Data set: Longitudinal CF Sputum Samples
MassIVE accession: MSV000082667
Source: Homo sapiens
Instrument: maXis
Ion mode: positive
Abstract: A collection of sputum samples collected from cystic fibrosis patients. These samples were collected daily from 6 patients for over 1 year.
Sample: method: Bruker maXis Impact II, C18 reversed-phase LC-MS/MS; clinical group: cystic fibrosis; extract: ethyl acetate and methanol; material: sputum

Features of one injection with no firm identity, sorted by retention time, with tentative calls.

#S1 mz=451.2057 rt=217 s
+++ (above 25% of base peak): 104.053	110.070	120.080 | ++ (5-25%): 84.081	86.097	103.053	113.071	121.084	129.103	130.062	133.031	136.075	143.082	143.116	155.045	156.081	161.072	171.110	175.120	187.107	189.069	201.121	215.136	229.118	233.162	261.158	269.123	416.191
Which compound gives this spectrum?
By mass alone: 156.081 C11H10N+, 155.045 C6H7N2O3+, 120.080 C8H10N+, 84.081 C5H10N+. Possible markers: 120.080 (phenylalanine immonium).

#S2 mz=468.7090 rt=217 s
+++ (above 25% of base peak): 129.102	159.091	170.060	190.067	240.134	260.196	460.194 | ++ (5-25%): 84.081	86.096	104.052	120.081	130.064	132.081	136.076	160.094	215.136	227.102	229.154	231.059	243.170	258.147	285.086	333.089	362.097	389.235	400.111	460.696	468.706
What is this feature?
By mass alone: 159.091 C10H11N2+, 136.076 C8H10NO+, 132.081 C9H10N+, 130.064 C9H8N+, 129.102 C6H13N2O+, 120.081 C8H10N+, 86.096 C5H12N+, 84.081 C5H10N+. Possible markers: 159.091 (tryptophan immonium), 136.076 (tyrosine immonium), 130.064 (indole methylene).

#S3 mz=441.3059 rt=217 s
+++ (above 25% of base peak): 110.072 [C5H8N3+]	136.074 [C8H10NO+]	215.138 [C10H19N2O3+]	229.154 [C11H21N2O3+] | ++ (5-25%): 84.044 [C4H6NO+]	86.098	120.081 [C8H10N+]	129.102 [C6H13N2O+]	142.122 [C8H16NO+]	157.108 [C6H13N4O+]	185.165 [C10H21N2O+]	187.144 [C9H19N2O2+]	195.112 [C10H15N2O2+]	197.104 [C10H15NO3+•]	197.129	199.179 [C11H23N2O+]	201.122	211.145	223.153 [C10H23O5+]	242.149 [C11H20N3O3+ (C11H21NO2 lost)]	242.193	243.165	270.187	284.124 [C12H18N3O5+ (C10H23N lost)]	326.201	355.282	375.176	383.275
Annotation?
Best ion formula, uncertain: C22H41N4O5+.

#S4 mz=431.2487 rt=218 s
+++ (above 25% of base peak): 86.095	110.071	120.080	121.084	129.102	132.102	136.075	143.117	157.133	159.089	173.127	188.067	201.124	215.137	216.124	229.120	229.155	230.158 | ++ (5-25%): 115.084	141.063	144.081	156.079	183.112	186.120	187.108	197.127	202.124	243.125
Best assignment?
By mass alone: 157.133 C8H17N2O+, 132.102 C6H14NO2+, 129.102 C6H13N2O+.

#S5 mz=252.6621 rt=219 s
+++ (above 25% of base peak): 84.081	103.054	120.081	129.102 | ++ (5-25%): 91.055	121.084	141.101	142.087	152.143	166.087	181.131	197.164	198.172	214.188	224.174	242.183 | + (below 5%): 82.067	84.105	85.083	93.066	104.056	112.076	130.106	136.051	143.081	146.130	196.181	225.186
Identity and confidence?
Unassigned.

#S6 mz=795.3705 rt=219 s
+++ (above 25% of base peak): 384.186	580.278	581.278	795.371 [C35H55N8O11S+ precursor] | ++ (5-25%): 169.097	215.135	216.097 [C8H14N3O4+]	229.155 [C11H21N2O3+]	281.147	295.141 [C14H15N8+]	300.136	367.162	385.184	412.183	435.200	436.203	439.226	463.198	471.252	497.212	515.227	516.225	660.280	661.271 [C26H43N7O11S+•]	678.296	679.283 [C29H43N8O9S+ (C6H12O2 lost)]	778.344 [C35H52N7O11S+ (NH3 lost)]	793.410
Best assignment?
Best ion formula, uncertain: C35H55N8O11S+.

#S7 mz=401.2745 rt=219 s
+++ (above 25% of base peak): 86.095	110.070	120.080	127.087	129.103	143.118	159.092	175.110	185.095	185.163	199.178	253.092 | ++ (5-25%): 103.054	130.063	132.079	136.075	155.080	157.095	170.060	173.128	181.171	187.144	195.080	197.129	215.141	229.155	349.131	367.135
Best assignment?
By mass alone: 173.128 C8H17N2O2+, 159.092 C10H11N2+, 143.118 C7H15N2O+, 136.075 C8H10NO+, 120.080 C8H10N+, 103.054 C8H7+. Possible markers: 159.092 (tryptophan immonium), 136.075 (tyrosine immonium), 120.080 (phenylalanine immonium).

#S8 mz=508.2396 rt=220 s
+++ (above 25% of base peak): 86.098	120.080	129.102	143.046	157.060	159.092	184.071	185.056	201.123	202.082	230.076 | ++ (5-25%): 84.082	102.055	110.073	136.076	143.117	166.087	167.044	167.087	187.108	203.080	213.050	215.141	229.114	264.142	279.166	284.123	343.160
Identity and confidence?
By mass alone: 159.092 C10H11N2+, 157.060 C6H9N2O3+, 129.102 C6H13N2O+, 120.080 C8H10N+, 102.055 C4H8NO2+. Possible markers: 159.092 (tryptophan immonium), 120.080 (phenylalanine immonium).

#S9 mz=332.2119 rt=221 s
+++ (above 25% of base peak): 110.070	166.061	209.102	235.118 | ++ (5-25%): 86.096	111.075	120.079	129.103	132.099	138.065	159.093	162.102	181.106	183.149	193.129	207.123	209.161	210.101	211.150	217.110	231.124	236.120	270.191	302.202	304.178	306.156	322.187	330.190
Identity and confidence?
By mass alone: 162.102 C9H12N3+, 86.096 C5H12N+. Possible markers: 86.096 (leucine or isoleucine immonium).

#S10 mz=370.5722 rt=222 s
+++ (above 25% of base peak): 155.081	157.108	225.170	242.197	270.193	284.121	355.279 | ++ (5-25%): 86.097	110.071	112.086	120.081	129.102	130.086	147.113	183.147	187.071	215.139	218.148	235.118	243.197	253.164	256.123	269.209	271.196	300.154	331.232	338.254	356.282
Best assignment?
By mass alone: 155.081 C7H11N2O2+, 147.113 C6H15N2O2+, 130.086 C6H12NO2+, 129.102 C6H13N2O+, 120.081 C8H10N+, 112.086 C5H10N3+, 110.071 C5H8N3+, 86.097 C5H12N+. Possible markers: 120.081 (phenylalanine immonium).

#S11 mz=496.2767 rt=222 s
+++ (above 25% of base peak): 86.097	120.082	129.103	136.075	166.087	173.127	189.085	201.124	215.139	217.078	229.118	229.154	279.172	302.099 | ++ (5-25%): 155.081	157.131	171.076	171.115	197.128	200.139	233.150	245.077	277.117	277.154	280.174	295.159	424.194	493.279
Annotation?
By mass alone: 171.076 C7H11N2O3+, 166.087 C9H12NO2+, 136.075 C8H10NO+. Possible markers: 136.075 (tyrosine immonium).

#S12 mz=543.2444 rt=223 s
+++ (above 25% of base peak): 120.081 [C8H10N+]	166.086 [C9H12NO2+]	249.124 [C13H17N2O3+]	267.133 [C13H19N2O4+]	277.117 [C14H17N2O4+] | ++ (5-25%): 101.071 [C4H9N2O+]	102.056 [C4H8NO2+]	110.072	121.083	129.102 [C6H13N2O+]	141.103 [C7H13N2O+]	159.090	169.097 [C8H13N2O2+]	185.091 [C8H13N2O3+]	186.092	201.121	203.117 [C12H15N2O+]	214.118 [C9H16N3O3+]	215.138 [C10H19N2O3+]	226.116	227.102 [C10H15N2O4+]	229.156 [C14H19N3+•]	235.117 [C10H19O6+]	250.127	268.136	298.138 [C13H20N3O5+]	360.157	378.165 [C18H24N3O6+ (C9H11NO2 lost)]
Annotation?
Ion C27H35N4O8+, likely [M+H]+ of C27H34N4O8; structure open.
Possible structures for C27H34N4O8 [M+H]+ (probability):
CC(O)C(NC(=O)C(CCC(=O)O)NC(=O)C(N)Cc1ccccc1)C(=O)NC(Cc1ccccc1)C(=O)O (in silico): 0.13
none of these: 0.87

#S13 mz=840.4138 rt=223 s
+++ (above 25% of base peak): 840.412 [C41H58N7O12+ precursor] | ++ (5-25%): 169.134 [C9H17N2O+]	197.128 [C10H17N2O2+]	229.152	293.113	310.214	374.206 [C20H28N3O4+]	445.279	473.277	481.211	503.245	531.208 [C25H31N4O9+]	602.318	603.321	659.350	741.345 [C36H49N6O11+ (C5H9NO lost)] | + (below 5%): 183.145	211.146	215.140 [C13H17N3+•]	265.114 [C8H17N4O6+]	350.135	375.208	532.216	557.300	560.270	631.343	660.351	742.354
Best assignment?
Best ion formula, uncertain: C41H58N7O12+.

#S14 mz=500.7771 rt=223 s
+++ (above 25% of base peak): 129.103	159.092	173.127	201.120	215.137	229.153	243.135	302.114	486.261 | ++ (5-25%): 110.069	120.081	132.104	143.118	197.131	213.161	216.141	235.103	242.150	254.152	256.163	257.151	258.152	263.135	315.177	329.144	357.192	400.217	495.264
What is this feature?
By mass alone: 159.092 C10H11N2+, 143.118 C7H15N2O+. Possible markers: 159.092 (tryptophan immonium).

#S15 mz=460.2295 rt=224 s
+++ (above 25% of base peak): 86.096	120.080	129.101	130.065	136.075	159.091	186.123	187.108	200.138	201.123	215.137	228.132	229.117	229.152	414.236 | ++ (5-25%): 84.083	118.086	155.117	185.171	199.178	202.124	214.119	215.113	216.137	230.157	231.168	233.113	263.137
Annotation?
By mass alone: 159.091 C10H11N2+, 136.075 C8H10NO+, 130.065 C9H8N+, 120.080 C8H10N+, 118.086 C5H12NO2+, 86.096 C5H12N+. Possible markers: 159.091 (tryptophan immonium), 136.075 (tyrosine immonium), 130.065 (indole methylene).

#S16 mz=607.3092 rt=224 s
+++ (above 25% of base peak): 86.098	120.082	129.101	136.075 [C8H10NO+]	157.133 [C8H17N2O+]	159.090	177.101 [C10H13N2O+]	185.092 [C8H13N2O3+]	185.128 [C9H17N2O2+]	201.088 [C9H9N6+]	201.123 [C9H17N2O3+]	202.082 [C7H12N3O4+]	205.097 [C11H13N2O2+]	213.090 [C14H13O2+]	215.137	217.081 [C8H13N2O5+]	229.153	230.077 [C8H12N3O5+]	263.137 [C12H17N5O2+•]	264.143 [C11H22NO6+]	329.142	331.123	343.162	378.162 | ++ (5-25%): 216.094	235.108 [C12H15N2O3+]	326.138 [C19H20NO4+]	361.220
What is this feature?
Best ion formula, uncertain: C28H43N6O9+. This scan alone may not settle the call.

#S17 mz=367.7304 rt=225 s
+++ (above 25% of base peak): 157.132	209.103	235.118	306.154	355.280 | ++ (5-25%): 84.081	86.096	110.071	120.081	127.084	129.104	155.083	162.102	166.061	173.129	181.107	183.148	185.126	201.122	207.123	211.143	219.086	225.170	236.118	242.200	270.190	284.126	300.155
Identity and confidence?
By mass alone: 162.102 C9H12N3+, 120.081 C8H10N+, 110.071 C5H8N3+, 86.096 C5H12N+, 84.081 C5H10N+. Possible markers: 110.071 (histidine immonium).

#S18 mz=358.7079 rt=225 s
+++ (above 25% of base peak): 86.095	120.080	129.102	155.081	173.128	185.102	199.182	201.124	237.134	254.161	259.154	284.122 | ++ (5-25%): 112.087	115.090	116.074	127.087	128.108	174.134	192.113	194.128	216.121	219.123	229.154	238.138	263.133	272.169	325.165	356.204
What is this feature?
By mass alone: 155.081 C7H11N2O2+, 129.102 C6H13N2O+, 120.080 C8H10N+. Possible markers: 120.080 (phenylalanine immonium).

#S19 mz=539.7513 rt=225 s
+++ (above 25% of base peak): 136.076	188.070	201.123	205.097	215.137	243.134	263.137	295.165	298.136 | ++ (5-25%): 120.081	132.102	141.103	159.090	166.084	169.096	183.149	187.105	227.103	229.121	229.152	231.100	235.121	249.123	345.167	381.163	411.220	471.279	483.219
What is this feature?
By mass alone: 132.102 C6H14NO2+, 120.081 C8H10N+. Possible markers: 120.081 (phenylalanine immonium).
